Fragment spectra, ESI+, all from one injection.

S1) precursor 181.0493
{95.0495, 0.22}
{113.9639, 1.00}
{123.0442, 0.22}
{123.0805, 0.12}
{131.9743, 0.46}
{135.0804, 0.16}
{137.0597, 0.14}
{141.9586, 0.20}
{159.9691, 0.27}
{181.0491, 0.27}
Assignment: Tentative composition C9H9O4+. This spectrum alone may not be enough to confirm it. Much of the strong signal is not assigned to this ion. tR 0.7 min.

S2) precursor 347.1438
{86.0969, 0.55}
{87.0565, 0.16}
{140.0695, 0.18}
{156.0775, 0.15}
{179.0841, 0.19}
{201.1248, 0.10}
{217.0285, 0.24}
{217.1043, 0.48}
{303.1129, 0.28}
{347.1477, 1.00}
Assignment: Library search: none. No confident formula. Low-mass fragments fit 86.0969 C5H12N+. Possible markers: 86.0969 (leucine or isoleucine immonium). tR 0.7 min.

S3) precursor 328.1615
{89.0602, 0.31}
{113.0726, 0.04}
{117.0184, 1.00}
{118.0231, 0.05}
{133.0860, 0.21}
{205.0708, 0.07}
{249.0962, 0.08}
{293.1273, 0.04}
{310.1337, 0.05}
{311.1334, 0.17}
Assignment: [M+NH4]+ of C12H22O9; best candidate, uncertain: O=C(O)C(=O)OCCOCCOCCOCCOCCO. tR 0.8 min.
Chance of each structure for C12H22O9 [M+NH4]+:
  O=C(O)C(=O)OCCOCCOCCOCCOCCO (65%)
  something else (35%)
Peaks:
  311.1334: C12H23O9+
  249.0962: C10H17O7+
  117.0184: C4H5O4+
  89.0602: C4H9O2+

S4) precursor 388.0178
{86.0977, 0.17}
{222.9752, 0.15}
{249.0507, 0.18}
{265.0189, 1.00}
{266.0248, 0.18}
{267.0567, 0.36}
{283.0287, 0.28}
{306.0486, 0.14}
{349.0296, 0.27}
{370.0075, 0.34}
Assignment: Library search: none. No confident formula. Losses from the precursor: H2O to 370.0075. tR 0.9 min.

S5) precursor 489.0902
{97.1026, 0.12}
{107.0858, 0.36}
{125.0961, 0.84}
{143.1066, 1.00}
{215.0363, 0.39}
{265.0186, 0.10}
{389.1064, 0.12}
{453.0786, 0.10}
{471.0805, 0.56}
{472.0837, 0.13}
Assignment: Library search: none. No confident formula. Losses from the precursor: H2O to 471.0805. Low-mass fragments fit 143.1066 C8H15O2+, 125.0961 C8H13O+, 107.0858 C8H11+. tR 1.0 min.

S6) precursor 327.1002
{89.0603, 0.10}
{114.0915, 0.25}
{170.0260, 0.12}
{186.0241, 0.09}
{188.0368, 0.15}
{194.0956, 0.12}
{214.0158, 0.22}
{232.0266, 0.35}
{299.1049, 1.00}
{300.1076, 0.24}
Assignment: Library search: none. No confident formula. Losses from the precursor: CO to 299.1049. Low-mass fragments fit 114.0915 C6H12NO+, 89.0603 C4H9O2+. tR 1.1 min.

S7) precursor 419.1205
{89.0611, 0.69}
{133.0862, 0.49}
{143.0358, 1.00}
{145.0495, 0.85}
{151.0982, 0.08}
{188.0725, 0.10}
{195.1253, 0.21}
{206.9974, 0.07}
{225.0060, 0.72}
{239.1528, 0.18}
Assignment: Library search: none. No confident formula. Low-mass fragments fit 151.0982 C7H11N4+. tR 1.2 min.

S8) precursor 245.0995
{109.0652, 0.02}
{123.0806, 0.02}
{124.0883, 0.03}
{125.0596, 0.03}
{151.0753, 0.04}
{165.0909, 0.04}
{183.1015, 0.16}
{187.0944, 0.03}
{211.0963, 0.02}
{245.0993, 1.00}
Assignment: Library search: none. No confident formula. Low-mass fragments fit 109.0652 C7H9O+. tR 1.5 min.

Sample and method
Listed for the study as a whole: Homo sapiens, environmental samples
Mass spectrometer: Orbitrap (Q-Exactive)
Preparation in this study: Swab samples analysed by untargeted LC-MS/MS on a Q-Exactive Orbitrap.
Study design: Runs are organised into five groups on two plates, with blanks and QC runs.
Sample: material: swab
Accession: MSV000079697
